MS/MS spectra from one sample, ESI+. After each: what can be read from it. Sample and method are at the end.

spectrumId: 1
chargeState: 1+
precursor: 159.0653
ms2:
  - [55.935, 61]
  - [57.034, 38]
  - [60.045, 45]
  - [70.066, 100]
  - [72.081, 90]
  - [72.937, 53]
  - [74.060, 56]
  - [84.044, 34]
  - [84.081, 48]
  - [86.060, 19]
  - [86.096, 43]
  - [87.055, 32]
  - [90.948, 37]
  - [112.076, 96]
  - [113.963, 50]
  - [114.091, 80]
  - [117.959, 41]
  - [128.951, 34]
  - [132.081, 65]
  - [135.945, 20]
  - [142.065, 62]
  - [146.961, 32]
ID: Low-mass fragments fit 87.055 C3H7N2O+, 86.060 C4H8NO+, 84.044 C4H6NO+, 57.034 C3H5O+. Possible markers: 84.044 (glutamate or glutamine fragment). RT 0.6 min.

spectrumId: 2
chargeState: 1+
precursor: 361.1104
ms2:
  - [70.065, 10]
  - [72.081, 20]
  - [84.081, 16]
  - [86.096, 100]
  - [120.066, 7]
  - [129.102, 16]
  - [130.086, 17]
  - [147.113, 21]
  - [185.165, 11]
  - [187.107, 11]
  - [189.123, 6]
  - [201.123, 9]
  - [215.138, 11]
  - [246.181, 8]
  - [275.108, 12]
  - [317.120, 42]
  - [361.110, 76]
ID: Precursor loses CO2 to 317.120. Low-mass fragments fit 147.113 C6H15N2O2+, 130.086 C6H12NO2+, 129.102 C6H13N2O+, 120.066 C4H10NO3+, 86.096 C5H12N+, 84.081 C5H10N+, 72.081 C4H10N+, 70.065 C4H8N+. Possible markers: 84.081 (lysine or pipecolate immonium). RT 0.6 min.

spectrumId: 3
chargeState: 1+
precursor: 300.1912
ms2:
  - [70.065, 67, "C4H8N+"]
  - [72.081, 11, "C4H10N+"]
  - [84.044, 4, "C4H6NO+"]
  - [84.081, 14, "C5H10N+"]
  - [86.096, 35, "C5H12N+"]
  - [95.060, 12, "C5H7N2+"]
  - [95.086, 13, "C7H11+"]
  - [110.071, 96, "C5H8N3+ loss of C9H18O4"]
  - [116.071, 13, "C5H10NO2+ loss of C9H16N2O2"]
  - [156.077, 30, "C6H10N3O2+ loss of C8H16O2"]
  - [166.061, 5]
  - [177.139, 100, "C11H17N2+ loss of C3H9NO4"]
  - [178.142, 5]
  - [183.149, 11, "C10H19N2O+ loss of C4H7NO3"]
  - [187.108, 72, "C8H15N2O3+ loss of C6H11NO"]
  - [204.150, 15, "C12H18N3+ loss of C2H8O4"]
  - [211.144, 5, "C11H19N2O2+ loss of C3H7NO2"]
  - [222.160, 18, "C12H20N3O+ loss of C2H6O3"]
  - [250.155, 9, "C13H20N3O2+ loss of CH6O2"]
  - [254.186, 13, "C13H24N3O2+ loss of CH2O2"]
  - [268.165, 34, "C13H22N3O3+ loss of CH4O"]
  - [300.191, 98, "precursor"]
ID: Best ion formula, uncertain: C14H26N3O4+. A better scan would help confirm this. (p = 0.88). RT 0.6 min.

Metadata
Sample origin: Mus musculus
Acquired on: Q Exactive
Preparation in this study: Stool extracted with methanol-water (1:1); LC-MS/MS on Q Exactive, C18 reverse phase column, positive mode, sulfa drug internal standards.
This injection: latitude and longitude as deposited: 42.06 N, 87.67 W; time: necropsy; strain: C57BL/6N; material: stool; treatment: MV; method: C18 reverse phase, positive mode, Q Exactive; extract: methanol-water (1:1); sleep: ad libitum
Study: ONR Primary - Stool
Tags: sleep, GNPS, ONR, Stool, Metabolomics
